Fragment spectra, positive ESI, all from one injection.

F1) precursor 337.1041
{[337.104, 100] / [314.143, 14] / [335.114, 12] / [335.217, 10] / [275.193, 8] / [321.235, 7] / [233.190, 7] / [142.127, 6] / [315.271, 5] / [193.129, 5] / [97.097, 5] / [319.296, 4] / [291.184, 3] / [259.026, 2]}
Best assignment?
Tentative composition C18H18NaO5+. This ion alone may not settle the call. Retention 6.3 min.

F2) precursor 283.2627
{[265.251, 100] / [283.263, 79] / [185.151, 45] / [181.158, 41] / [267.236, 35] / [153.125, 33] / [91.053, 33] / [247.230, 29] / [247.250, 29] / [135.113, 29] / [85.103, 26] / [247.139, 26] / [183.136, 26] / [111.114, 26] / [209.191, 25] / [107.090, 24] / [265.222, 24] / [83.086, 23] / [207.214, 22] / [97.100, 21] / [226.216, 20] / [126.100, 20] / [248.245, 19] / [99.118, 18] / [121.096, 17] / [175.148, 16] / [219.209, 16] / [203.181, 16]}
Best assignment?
C18H35O2+; most likely C18H34O2 as [M+H]+. No structure assigned. Some main peaks are unassigned, so the spectrum may be mixed. Retention 6.4 min.

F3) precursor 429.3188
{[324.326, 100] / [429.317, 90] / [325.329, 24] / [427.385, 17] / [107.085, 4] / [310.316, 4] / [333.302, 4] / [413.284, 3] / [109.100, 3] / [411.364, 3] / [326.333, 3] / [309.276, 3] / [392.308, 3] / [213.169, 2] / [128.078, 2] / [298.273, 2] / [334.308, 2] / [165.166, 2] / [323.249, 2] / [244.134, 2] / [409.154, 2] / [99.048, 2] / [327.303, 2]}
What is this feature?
Tentative composition C22H46NaO6+. This ion alone may not settle the call. Retention 6.4 min.

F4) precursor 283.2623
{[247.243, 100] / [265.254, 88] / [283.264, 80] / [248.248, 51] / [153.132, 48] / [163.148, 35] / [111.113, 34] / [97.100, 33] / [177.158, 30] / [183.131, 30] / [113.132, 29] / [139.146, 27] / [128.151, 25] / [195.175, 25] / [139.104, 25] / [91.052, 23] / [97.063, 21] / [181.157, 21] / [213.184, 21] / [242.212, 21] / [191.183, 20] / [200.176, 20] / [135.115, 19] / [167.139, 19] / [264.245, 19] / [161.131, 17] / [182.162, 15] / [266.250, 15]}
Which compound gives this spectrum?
Composition C18H35O2+; not identified further. Retention 6.4 min.

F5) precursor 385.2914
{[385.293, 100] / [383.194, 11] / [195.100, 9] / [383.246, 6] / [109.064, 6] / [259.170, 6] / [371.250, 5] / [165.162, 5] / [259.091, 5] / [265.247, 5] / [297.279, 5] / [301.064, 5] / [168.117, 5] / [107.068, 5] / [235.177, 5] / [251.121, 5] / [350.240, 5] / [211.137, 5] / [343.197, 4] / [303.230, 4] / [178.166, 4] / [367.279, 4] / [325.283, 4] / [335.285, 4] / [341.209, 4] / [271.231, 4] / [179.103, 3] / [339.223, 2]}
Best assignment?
Composition C20H42NaO5+; not identified further. This ion alone may not settle the call. Retention 6.4 min.

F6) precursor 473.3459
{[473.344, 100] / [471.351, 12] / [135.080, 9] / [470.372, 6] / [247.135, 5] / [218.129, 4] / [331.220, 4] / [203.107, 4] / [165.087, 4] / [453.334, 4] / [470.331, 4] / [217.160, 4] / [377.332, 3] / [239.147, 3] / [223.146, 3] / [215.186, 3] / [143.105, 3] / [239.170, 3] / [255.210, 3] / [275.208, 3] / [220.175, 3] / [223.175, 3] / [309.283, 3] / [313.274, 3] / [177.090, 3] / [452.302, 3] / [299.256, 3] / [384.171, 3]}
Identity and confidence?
Tentative composition C26H49O7+. A better scan would help confirm this. Retention 6.4 min.

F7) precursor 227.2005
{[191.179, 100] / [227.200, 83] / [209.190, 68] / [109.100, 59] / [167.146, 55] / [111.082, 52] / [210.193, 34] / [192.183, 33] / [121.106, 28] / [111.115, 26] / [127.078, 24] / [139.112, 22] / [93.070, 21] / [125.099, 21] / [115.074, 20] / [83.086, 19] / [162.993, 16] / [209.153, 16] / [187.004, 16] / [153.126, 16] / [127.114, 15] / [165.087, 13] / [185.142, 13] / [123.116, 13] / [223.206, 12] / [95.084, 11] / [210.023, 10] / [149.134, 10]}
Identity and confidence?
C14H27O2+; most likely C14H26O2 as [M+H]+. No structure assigned. Retention 6.5 min.

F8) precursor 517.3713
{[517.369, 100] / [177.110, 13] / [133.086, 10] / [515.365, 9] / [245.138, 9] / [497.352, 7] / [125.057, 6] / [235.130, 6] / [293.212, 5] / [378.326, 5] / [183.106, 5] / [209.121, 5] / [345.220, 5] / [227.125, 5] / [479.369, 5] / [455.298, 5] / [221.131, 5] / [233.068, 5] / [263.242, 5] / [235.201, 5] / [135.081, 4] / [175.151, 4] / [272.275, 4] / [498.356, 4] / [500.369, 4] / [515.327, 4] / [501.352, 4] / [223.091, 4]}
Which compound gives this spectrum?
Composition C26H54NaO8+; not identified further. This ion alone may not settle the call. Retention 6.5 min.

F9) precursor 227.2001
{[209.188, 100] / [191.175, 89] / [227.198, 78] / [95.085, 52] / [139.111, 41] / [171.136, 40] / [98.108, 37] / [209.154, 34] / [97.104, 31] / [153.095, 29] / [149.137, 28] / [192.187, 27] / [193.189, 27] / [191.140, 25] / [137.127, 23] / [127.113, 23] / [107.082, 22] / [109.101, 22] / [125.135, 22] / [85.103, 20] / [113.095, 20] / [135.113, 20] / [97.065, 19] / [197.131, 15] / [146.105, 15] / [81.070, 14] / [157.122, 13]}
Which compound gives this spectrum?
C14H27O2+; most likely C14H26O2 as [M+H]+. No structure assigned. Retention 6.5 min.

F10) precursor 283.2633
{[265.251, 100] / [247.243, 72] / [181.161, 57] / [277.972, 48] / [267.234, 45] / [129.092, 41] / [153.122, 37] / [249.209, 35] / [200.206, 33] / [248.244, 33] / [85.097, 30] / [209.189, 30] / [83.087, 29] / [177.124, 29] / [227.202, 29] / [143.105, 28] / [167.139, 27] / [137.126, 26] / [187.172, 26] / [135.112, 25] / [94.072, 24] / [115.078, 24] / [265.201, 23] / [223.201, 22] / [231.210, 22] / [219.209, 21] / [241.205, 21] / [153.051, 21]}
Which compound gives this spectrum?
Composition C18H35O2+; not identified further. Some main peaks are unassigned, so the spectrum may be mixed. Retention 6.5 min.

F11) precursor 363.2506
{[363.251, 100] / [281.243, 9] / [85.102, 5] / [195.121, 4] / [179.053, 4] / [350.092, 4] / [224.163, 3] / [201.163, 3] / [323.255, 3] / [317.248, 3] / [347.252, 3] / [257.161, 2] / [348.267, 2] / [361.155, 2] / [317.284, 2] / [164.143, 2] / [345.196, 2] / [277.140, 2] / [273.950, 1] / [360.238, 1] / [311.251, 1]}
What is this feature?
Tentative composition C20H36NaO4+. A better scan would help confirm this. Retention 6.5 min.

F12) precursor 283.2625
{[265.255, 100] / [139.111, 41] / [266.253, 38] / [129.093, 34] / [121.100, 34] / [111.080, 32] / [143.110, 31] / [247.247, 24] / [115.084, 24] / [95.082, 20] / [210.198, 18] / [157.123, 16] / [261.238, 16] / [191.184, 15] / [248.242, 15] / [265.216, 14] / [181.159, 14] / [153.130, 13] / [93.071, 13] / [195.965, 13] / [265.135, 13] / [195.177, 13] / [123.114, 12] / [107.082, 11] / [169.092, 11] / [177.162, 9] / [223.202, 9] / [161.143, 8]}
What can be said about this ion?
C18H35O2+; most likely C18H34O2 as [M+H]+. No structure assigned. Retention 6.5 min.

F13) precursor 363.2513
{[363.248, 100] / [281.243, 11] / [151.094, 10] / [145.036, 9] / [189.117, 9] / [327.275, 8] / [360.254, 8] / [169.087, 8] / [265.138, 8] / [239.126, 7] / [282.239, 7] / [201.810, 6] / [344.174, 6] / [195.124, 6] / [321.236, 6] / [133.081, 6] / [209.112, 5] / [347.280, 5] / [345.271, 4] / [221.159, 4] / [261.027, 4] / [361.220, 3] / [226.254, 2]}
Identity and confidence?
Tentative composition C20H36NaO4+. A better scan would help confirm this. Retention 6.5 min.

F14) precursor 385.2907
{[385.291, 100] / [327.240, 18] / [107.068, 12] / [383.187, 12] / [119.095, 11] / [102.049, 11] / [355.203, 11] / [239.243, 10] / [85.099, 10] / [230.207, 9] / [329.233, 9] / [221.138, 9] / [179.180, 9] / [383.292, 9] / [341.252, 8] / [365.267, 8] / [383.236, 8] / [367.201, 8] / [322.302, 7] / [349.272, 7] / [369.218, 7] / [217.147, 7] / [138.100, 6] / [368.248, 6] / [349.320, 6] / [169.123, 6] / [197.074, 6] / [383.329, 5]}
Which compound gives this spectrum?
Composition C20H42NaO5+; not identified further. This ion alone may not settle the call. Retention 6.5 min.

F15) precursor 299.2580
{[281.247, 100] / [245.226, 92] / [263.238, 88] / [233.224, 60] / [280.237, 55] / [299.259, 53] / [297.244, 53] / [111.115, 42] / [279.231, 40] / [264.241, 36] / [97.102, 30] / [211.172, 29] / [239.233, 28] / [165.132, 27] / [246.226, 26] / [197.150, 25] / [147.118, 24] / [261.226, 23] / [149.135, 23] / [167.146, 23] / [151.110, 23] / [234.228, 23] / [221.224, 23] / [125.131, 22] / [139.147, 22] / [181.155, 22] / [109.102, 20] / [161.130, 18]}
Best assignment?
Composition C18H35O3+; not identified further. A better scan would help confirm this. Retention 6.5 min.

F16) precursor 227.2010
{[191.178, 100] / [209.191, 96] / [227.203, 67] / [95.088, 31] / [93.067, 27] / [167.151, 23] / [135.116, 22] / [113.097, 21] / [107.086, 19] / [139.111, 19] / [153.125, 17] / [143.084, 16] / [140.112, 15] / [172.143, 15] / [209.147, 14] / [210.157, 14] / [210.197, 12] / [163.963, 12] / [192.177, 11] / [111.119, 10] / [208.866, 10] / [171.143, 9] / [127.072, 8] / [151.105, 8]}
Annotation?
Losses from the precursor: H2O to 209.191. Small ions: 113.097 C7H13O+. Retention 6.5 min.

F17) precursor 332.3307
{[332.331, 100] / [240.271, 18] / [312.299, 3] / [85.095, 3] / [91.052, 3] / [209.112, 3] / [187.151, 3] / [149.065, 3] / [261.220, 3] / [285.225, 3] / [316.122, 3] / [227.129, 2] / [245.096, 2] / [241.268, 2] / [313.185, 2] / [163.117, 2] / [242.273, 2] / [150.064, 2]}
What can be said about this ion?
Composition C23H42N+; not identified further. Retention 6.5 min.

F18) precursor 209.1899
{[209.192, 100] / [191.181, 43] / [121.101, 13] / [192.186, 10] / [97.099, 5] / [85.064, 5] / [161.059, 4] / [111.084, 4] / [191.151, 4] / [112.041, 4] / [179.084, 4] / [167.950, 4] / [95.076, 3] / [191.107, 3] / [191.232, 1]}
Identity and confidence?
C14H25O+; most likely C14H24O as [M+H]+. No structure assigned. Retention 6.5 min.

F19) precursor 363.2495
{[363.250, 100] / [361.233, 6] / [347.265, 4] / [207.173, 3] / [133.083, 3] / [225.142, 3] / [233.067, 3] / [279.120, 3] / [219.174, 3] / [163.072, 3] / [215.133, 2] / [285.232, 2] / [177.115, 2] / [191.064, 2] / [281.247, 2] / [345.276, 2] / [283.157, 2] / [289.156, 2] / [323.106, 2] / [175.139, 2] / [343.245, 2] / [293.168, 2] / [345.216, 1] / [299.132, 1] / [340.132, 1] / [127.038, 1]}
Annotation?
Tentative composition C20H36NaO4+. A better scan would help confirm this. Retention 6.5 min.

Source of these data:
Organism: Homo sapiens
MS platform: maXis
Preparation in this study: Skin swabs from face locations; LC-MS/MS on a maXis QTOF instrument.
Run details: material: facial skin swab; time: day 1, 8 hours after first use; treatment: Colgate facial cleanser
Title: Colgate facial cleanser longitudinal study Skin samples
Tags: Facial cleanser, skin, temporal
